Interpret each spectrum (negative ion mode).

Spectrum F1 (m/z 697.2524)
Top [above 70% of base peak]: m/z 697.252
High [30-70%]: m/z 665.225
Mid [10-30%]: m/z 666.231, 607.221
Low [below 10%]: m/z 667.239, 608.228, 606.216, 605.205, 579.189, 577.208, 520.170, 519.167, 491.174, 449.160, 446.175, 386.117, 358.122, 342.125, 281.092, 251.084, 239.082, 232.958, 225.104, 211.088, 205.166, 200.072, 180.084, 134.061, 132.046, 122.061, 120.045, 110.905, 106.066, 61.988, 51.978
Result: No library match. No formula scored well. By mass alone: 122.061 C7H8NO-, 120.045 C7H6NO-, 106.066 C7H8N-. Energy setting: 27.5.

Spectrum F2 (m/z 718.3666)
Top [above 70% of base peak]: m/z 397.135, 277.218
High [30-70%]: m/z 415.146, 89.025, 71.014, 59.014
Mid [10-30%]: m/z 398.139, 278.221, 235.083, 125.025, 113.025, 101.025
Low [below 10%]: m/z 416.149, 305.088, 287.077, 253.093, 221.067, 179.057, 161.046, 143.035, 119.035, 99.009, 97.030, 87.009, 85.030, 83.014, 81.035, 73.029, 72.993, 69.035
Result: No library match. Ranked ion formulas (unconfirmed): C34H56NO15-, score 0.86. Assuming C34H56NO15-: fragments: 415.146 C15H27O13-, 397.135 C15H25O12-, 277.218 C18H29O2-, 235.083 C9H15O7-, 179.057 C6H11O6-, 161.046 C6H9O5-, 143.035 C6H7O4-, 125.025 C6H5O3-, 119.035 C4H7O4-, 113.025 C5H5O3-, 101.025 C4H5O3-, 97.030 C5H5O2-, 89.025 C3H5O3-, 87.009 C3H3O3-, 85.030 C4H5O2-, 73.029 C3H5O2-, 71.014 C3H3O2-, 59.014 C2H3O2-. Energy setting: 27.5.

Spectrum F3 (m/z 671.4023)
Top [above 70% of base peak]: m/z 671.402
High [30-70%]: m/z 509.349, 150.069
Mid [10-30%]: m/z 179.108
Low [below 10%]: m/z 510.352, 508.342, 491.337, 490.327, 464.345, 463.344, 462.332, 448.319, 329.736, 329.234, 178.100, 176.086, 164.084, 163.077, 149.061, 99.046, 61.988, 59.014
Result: Likely formula C35H60O12 ([M-H]-, ion C35H59O12-). Class: Prenol lipids. Confidence 0.89. Energy setting: 27.5.
Peak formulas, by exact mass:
- 59.014 C2H3O2-
- 149.061 C9H9O2-
- 150.069 C9H10O2-•
- 163.077 C10H11O2-
- 164.084 C10H12O2-•
- 179.108 C11H15O2-
- 329.234 C18H33O5-
- 463.344 C28H47O5-
- 509.349 C29H49O7-
- 671.402 precursor

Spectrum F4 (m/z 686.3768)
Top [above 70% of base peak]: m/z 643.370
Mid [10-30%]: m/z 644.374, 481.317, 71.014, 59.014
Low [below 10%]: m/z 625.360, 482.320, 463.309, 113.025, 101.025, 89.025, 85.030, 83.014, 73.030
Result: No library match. Ranked ion formulas (unconfirmed): C34H56NO13-, score 0.78. Assuming C34H56NO13-: fragment formulas: 643.370 C33H55O12-, 481.317 C27H45O7-, 463.309 C27H43O6-, 113.025 C5H5O3-, 101.025 C4H5O3-, 89.025 C3H5O3-, 85.030 C4H5O2-, 71.014 C3H3O2-, 59.014 C2H3O2-. Energy setting: 27.5.

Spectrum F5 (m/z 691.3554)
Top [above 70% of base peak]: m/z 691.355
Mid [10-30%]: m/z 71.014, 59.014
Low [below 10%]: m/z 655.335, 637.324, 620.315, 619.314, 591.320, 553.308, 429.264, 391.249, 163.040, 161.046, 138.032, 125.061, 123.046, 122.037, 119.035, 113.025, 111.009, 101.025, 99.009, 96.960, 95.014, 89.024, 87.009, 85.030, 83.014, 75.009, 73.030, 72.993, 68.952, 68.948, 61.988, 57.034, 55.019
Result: Best ion formula, uncertain: C33H55O15-. Confidence 0.83. Energy setting: 27.5.
Possible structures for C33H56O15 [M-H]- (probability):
- 0.07 C=C1C(=O)OC(CCCCCCCCCCCCCC(C)OC2OC(CO)C(O)C(O)C2OC2OC(CO)C(O)C(O)C2O)C1C(=O)O
- 0.04 C=C1C(=O)OC(CCCCCCCCCCCCCC(C)OC2OC(COC3OC(CO)C(O)C(O)C3O)C(O)C(O)C2O)C1C(=O)O
- 0.89 not listed
Peak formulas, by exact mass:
- 55.019 C3H3O-
- 57.034 C3H5O-
- 59.014 C2H3O2-
- 71.014 C3H3O2-
- 72.993 C2HO3-
- 73.030 C3H5O2-
- 75.009 C2H3O3-
- 83.014 C4H3O2-
- 85.030 C4H5O2-
- 87.009 C3H3O3-
- 89.024 C3H5O3-
- 95.014 C5H3O2-
- 99.009 C4H3O3-
- 101.025 C4H5O3-
- 111.009 C5H3O3-
- 113.025 C5H5O3-
- 119.035 C4H7O4-
- 122.037 C7H6O2-•
- 123.046 C7H7O2-
- 125.061 C7H9O2-
- 138.032 C7H6O3-•
- 161.046 C6H9O5-
- 163.040 C9H7O3-
- 591.320 C32H47O10-
- 619.314 C33H47O11- loss of H8O4
- 637.324 C33H49O12- loss of 3 H2O
- 655.335 C33H51O13- loss of 2 H2O
- 691.355 precursor

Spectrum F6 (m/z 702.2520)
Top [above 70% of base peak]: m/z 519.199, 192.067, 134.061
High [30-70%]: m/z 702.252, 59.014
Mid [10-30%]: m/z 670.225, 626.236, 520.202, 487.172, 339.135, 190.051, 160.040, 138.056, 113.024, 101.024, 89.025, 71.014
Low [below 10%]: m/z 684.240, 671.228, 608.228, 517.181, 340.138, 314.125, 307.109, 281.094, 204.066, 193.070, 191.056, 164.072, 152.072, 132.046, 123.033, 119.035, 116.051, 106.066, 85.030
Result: Likely formula C33H41N3O14 ([M-H]-, ion C33H40N3O14-). Confidence 0.79. Energy setting: 27.5.
Peak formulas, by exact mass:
- 59.014 C2H3O2-
- 71.014 C3H3O2-
- 85.030 C4H5O2-
- 89.025 C3H5O3-
- 101.024 C4H5O3-
- 106.066 C7H8N-
- 113.024 C5H5O3-
- 116.051 C8H6N-
- 119.035 C4H7O4-
- 132.046 C8H6NO-
- 134.061 C8H8NO-
- 138.056 C7H8NO2-
- 152.072 C8H10NO2-
- 160.040 C9H6NO2-
- 164.072 C9H10NO2-
- 190.051 C10H8NO3-
- 192.067 C10H10NO3-
- 204.066 C11H10NO3-
- 281.094 C16H13N2O3-
- 307.109 C18H15N2O3-
- 314.125 C14H20NO7-
- 339.135 C19H19N2O4-
- 487.172 C24H27N2O9-
- 519.199 C25H31N2O10-
- 608.228 C31H34N3O10- loss of C2H6O4
- 626.236 C31H36N3O11- loss of C2H4O3
- 670.225 C32H36N3O13- loss of CH4O
- 702.252 precursor

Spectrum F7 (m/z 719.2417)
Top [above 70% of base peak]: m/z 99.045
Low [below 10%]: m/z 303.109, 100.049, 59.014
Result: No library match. Ranked ion formulas (unconfirmed): C31H43O19-, score 0.74; C42H40O9P-, score 0.17. Assuming C31H43O19-: main product ions: 303.109 C13H19O8-, 99.045 C5H7O2-. Energy setting: 27.5.

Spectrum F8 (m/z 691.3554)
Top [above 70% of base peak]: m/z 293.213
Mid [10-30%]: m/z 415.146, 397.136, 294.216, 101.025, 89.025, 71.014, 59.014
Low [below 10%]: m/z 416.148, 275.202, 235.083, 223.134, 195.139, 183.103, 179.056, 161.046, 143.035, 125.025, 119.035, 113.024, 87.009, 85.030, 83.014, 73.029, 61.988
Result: Best ion formula, uncertain: C33H55O15-. Confidence 0.80. Energy setting: 27.5.
Peak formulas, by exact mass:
- 59.014 C2H3O2-
- 71.014 C3H3O2-
- 89.025 C3H5O3-
- 101.025 C4H5O3-
- 113.024 C5H5O3-
- 119.035 C4H7O4-
- 125.025 C6H5O3-
- 195.139 C12H19O2-
- 223.134 C13H19O3-
- 275.202 C18H27O2-
- 293.213 C18H29O3-
- 397.136 C15H25O12-
- 415.146 C15H27O13-

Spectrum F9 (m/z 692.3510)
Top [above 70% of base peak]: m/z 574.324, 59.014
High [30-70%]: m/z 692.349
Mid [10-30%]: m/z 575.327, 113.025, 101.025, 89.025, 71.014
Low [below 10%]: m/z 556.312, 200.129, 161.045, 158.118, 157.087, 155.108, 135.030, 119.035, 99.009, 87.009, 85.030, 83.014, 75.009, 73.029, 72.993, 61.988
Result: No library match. No formula scored well. By mass alone: 155.108 C9H15O2-, 119.035 C4H7O4-, 113.025 C5H5O3-, 101.025 C4H5O3-, 89.025 C3H5O3-, 85.030 C4H5O2-, 75.009 C2H3O3-, 71.014 C3H3O2-, 59.014 C2H3O2-. Possible markers: 89.025 (lactate). Energy setting: 27.5.

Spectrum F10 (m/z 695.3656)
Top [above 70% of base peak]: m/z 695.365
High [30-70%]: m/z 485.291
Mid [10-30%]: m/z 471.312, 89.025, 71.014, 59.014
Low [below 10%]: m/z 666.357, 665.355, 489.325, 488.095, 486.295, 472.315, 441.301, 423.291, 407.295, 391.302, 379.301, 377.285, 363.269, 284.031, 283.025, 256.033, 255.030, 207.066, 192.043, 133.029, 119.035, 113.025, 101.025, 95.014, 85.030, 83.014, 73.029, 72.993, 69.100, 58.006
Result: Tentatively CC1(C)CCC2(C(=O)O)CCC3(C)C(=CCC4C5(C)CC(O)C(O)C(CO)(C(=O)OC6OC(CO)C(O)C(O)C6O)C5CCC43C)C2C1O or a related isomer (C36H56O13, [M-H]-). Confidence 0.52. Energy setting: 27.5.
Possible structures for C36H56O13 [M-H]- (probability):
- 0.19 CC1(C)CCC2(C(=O)O)CCC3(C)C(=CCC4C5(C)CC(O)C(O)C(CO)(C(=O)OC6OC(CO)C(O)C(O)C6O)C5CCC43C)C2C1O
- 0.03 CC1(C)CCC2(C(=O)OC3OC(CO)C(O)C(O)C3O)CCC3(C)C(=CCC4C5(C)CC(O)C(O)C(CO)(C(=O)O)C5CCC43C)C2C1O
- 0.78 not listed
Peak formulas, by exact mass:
- 59.014 C2H3O2-
- 71.014 C3H3O2-
- 85.030 C4H5O2-
- 89.025 C3H5O3-
- 101.025 C4H5O3-
- 113.025 C5H5O3-
- 119.035 C4H7O4-
- 192.043 C10H8O4-•
- 207.066 C11H11O4-
- 379.301 C27H39O-
- 391.302 C28H39O-
- 423.291 C28H39O3-
- 441.301 C28H41O4-
- 471.312 C29H43O5-
- 485.291 C29H41O6-
- 665.355 C35H53O12- loss of CH2O
- 695.365 precursor

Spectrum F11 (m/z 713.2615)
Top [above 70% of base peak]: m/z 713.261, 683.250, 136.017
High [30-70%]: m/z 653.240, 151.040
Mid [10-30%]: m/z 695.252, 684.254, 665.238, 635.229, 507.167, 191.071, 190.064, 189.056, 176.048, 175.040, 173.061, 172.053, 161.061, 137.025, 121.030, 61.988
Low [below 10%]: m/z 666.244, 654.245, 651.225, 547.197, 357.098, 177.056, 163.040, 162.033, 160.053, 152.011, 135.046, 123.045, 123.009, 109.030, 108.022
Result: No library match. No formula scored well. Neutral losses: H2O to 695.252, C2H4O2 to 653.240. By mass alone: 123.045 C7H7O2-, 109.030 C6H5O2-. Energy setting: 27.5.

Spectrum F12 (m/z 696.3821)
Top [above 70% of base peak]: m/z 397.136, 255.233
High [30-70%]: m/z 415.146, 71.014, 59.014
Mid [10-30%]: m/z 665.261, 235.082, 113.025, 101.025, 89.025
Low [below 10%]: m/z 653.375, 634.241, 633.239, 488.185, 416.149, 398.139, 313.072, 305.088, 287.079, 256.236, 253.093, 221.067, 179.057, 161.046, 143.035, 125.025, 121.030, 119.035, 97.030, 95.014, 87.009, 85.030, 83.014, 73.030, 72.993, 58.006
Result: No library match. No formula scored well. By mass alone: 161.046 C6H9O5-, 125.025 C6H5O3-, 113.025 C5H5O3-, 101.025 C4H5O3-, 97.030 C5H5O2-, 89.025 C3H5O3-, 87.009 C3H3O3-, 85.030 C4H5O2-, 71.014 C3H3O2-, 59.014 C2H3O2-. Possible markers: 89.025 (lactate). Energy setting: 27.5.

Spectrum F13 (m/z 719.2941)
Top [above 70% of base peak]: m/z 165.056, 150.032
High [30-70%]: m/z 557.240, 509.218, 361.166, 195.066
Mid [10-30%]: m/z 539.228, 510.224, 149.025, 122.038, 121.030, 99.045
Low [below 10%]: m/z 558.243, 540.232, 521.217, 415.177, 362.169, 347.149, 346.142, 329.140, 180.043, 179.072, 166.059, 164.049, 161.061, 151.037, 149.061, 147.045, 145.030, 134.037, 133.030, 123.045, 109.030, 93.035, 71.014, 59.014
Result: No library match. Ranked ion formulas (unconfirmed): C37H43N4O11-, score 0.10. By mass alone: 99.045 C5H7O2-. Energy setting: 27.5.

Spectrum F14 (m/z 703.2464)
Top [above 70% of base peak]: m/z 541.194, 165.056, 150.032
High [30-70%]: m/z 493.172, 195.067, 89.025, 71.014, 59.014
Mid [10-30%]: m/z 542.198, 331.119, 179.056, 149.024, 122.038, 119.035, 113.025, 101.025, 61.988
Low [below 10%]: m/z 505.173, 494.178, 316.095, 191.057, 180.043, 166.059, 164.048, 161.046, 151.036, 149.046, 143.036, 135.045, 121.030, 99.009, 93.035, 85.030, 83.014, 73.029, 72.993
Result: Best ion formula, uncertain: C31H43O18-. Confidence 0.83. Energy setting: 27.5.
Peak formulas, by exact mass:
- 59.014 C2H3O2-
- 71.014 C3H3O2-
- 73.029 C3H5O2-
- 85.030 C4H5O2-
- 89.025 C3H5O3-
- 101.025 C4H5O3-
- 113.025 C5H5O3-
- 119.035 C4H7O4-
- 122.038 C7H6O2-•
- 149.024 C8H5O3-
- 150.032 C8H6O3-•
- 161.046 C6H9O5-
- 165.056 C9H9O3-
- 179.056 C6H11O6-
- 195.067 C10H11O4-
- 331.119 C18H19O6-
- 493.172 C24H29O11-
- 541.194 C25H33O13-

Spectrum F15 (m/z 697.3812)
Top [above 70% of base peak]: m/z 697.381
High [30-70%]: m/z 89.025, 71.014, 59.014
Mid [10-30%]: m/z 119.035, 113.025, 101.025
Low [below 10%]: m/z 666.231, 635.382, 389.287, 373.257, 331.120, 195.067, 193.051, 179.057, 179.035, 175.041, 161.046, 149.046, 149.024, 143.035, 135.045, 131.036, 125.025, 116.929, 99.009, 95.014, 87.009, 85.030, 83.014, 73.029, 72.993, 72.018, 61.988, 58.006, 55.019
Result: Likely formula C36H58O13 ([M-H]-, ion C36H57O13-). Confidence 0.78. Energy setting: 27.5.
Peak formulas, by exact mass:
- 59.014 C2H3O2-
- 71.014 C3H3O2-
- 72.993 C2HO3-
- 83.014 C4H3O2-
- 85.030 C4H5O2-
- 87.009 C3H3O3-
- 89.025 C3H5O3-
- 95.014 C5H3O2-
- 101.025 C4H5O3-
- 113.025 C5H5O3-
- 119.035 C4H7O4-
- 161.046 C6H9O5-
- 179.057 C6H11O6-
- 331.120 C18H19O6-
- 697.381 precursor

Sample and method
Source given for the study: Platycodon grandiflorus
Mass spectrometer: Q Exactive
Dataset: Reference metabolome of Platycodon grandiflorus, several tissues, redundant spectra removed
